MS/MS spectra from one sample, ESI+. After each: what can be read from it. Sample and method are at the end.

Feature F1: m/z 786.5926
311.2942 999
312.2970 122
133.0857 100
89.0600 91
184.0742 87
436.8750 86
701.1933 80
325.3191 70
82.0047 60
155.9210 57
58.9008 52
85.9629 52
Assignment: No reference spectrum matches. Formula: undetermined. Small ions: 133.0857 C6H13O3+, 89.0600 C4H9O2+. Observed at 8.7 min.

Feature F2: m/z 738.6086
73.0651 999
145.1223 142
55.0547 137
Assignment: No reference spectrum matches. Candidate ion formulas, none certain: C40H84NO10+, score 0.51. Assuming C40H84NO10+: fragment formulas: 145.1223 C8H17O2+, 73.0651 C4H9O+, 55.0547 C4H7+. Observed at 9.0 min.

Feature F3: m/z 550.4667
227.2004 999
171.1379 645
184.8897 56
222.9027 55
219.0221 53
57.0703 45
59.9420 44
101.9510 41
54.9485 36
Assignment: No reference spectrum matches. Candidate ion formulas, none certain: C30H64NO7+, score 0.81. Assuming C30H64NO7+: fragment formulas: 227.2004 C14H27O2+, 171.1379 C10H19O2+, 57.0703 C4H9+. Observed at 9.3 min.

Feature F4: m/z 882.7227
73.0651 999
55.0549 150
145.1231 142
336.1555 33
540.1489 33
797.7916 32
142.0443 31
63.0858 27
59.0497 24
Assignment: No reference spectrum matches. Formula: undetermined. Small ions: 73.0651 C4H9O+, 55.0549 C4H7+. Observed at 9.9 min.

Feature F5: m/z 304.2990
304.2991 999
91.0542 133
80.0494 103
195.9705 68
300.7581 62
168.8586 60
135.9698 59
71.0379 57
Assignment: The ion is C21H38N+. Observed at 10.8 min.

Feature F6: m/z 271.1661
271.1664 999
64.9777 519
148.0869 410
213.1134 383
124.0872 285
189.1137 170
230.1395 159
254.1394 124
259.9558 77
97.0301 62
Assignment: The ion is C14H19N6+. This ion alone may not settle the call. Observed at 11.8 min.
Fragment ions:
- 124.0872 = C6H10N3+
- 148.0869 = C8H10N3+
- 189.1137 = C10H13N4+
- 213.1134 = C12H13N4+
- 230.1395 = C12H16N5+
- 254.1394 = C14H16N5+
- 271.1664 = C14H19N6+ precursor

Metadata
Sample origin: Rattus norvegicus
Instrument: Q Exactive
Preparation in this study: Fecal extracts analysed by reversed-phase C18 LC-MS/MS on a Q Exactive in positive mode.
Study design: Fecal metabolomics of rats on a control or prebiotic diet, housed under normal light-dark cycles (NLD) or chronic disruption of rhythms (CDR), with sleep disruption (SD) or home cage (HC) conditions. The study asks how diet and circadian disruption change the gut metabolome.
Run details: material: feces; treatment: prebiotic diet; setting: chronic disruption of rhythms
Dataset: ONR Primary - Rat - fecal
Keywords: ONR, Stool, metabolomics, sleep, GNPS
